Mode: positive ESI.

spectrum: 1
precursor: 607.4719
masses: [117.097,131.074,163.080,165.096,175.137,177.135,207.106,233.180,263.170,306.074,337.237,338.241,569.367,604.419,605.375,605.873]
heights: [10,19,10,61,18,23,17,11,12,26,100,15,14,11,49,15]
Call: Ion formula probably C38H64NaO4+. Another ion of the same compound would help confirm this. Retention 450 s.

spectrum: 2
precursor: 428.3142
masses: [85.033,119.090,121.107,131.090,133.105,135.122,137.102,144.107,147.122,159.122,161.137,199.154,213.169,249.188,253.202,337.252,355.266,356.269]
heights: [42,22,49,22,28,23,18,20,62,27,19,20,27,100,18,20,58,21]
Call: Mass differences fit C3H9NO2 to 337.252. Retention 312 s.

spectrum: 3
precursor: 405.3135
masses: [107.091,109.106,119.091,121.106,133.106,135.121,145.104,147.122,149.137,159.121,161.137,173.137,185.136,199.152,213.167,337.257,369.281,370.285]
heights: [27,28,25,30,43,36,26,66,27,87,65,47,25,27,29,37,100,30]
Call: Ion formula probably C27H42NaO+. Another ion of the same compound would help confirm this. Some main peaks are unassigned, so the spectrum may be mixed. Retention 346 s.

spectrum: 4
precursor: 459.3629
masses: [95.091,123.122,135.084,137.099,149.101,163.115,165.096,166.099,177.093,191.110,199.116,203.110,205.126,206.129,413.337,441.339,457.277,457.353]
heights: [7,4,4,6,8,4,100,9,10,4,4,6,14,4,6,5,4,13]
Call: Formula candidates: C25H51N2O3S+ 0.13. Retention 488 s.

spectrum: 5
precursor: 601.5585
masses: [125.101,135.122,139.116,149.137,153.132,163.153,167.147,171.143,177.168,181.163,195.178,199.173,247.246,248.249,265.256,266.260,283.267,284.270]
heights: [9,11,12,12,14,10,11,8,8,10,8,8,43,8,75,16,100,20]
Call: Formula candidates: C40H73O3+ 0.57. If right, neutral C40H72O3, [M+H]+. Assuming C40H73O3+: fragments: 283.267 C18H35O2+, 265.256 C18H33O+, 247.246 C18H31+. Retention 435 s.

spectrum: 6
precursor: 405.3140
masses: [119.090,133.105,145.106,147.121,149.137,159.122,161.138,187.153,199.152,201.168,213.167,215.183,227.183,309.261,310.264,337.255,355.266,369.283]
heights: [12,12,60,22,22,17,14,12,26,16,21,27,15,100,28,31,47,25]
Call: Ion formula probably C27H42NaO+. Another ion of the same compound would help confirm this. Some main peaks are unassigned, so the spectrum may be mixed. Retention 408 s.

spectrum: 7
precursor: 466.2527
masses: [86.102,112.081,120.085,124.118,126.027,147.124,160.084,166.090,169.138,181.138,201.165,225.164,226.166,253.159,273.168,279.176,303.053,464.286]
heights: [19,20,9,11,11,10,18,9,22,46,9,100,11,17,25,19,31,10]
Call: By mass alone: 147.124 C5H15N4O+. Retention 279 s.

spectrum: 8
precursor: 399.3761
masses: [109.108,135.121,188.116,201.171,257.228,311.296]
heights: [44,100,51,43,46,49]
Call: Ion formula probably C27H47N2+. This scan alone may not settle the call. Retention 463 s.

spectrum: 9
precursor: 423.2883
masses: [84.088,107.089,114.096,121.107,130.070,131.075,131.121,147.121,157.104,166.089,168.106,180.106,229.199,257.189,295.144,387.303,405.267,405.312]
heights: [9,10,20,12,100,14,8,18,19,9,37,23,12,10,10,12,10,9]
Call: Unknown. Retention 322 s.

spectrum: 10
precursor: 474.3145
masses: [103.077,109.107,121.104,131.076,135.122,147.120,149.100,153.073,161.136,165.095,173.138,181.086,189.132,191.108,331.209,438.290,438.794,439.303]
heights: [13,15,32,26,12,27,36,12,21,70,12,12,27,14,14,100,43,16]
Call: No confident match or formula. Retention 427 s.

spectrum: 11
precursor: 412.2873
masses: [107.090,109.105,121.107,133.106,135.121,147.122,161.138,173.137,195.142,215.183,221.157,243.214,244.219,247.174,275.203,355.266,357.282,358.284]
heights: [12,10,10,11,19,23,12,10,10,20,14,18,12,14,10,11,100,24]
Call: Formula candidates: C23H42NO3S+ 0.19. Retention 374 s.

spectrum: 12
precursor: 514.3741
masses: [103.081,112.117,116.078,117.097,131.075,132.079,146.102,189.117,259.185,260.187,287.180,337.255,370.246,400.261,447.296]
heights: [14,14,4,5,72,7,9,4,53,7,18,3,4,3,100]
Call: Ion formula probably C28H52NO7+. Retention 313 s.

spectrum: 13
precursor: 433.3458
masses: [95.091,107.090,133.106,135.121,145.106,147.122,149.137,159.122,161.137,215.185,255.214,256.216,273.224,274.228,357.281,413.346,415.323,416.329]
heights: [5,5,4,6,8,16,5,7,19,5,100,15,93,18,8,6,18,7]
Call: Formula candidates: C26H45N2O3+ 0.15. Retention 429 s.

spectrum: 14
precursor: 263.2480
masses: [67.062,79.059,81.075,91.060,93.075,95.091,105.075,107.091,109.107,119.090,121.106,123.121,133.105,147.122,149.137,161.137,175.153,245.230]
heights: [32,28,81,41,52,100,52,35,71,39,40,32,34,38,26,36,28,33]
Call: No annotation. Retention 416 s.

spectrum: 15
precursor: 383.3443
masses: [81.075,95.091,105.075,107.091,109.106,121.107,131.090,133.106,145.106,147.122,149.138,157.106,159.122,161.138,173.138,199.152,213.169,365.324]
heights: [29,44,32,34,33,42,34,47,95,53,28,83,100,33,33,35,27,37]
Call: Ion formula probably C26H43N2+. The call may need more than this one scan. Some main peaks are unassigned, so the spectrum may be mixed. Retention 407 s.

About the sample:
Source: Mus musculus
Acquired on: impact
Sample metadata: method: LC-MS C18 positive ESI, maXis Impact; infection phase: post; treatment: Trypanosoma cruzi infection (CL+Luc); health: Chagas disease (infected); extract: 50% methanol; latitude and longitude as deposited: 32.84 N, 117.26 W; time: day 64 post-infection; material: feces
